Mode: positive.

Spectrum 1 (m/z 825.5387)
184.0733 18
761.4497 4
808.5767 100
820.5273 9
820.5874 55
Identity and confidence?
Tentative composition C47H79NaO8P+. Another ion of the same compound would help confirm this. Much of the strong signal is not assigned to this ion. RT 370 s.

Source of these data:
Species: Rattus norvegicus
Preparation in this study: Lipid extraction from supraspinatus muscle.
Sample: setting: right shoulder; material: supraspinatus muscle; time: 60 days after surgery; health: rotator cuff tear
Dataset: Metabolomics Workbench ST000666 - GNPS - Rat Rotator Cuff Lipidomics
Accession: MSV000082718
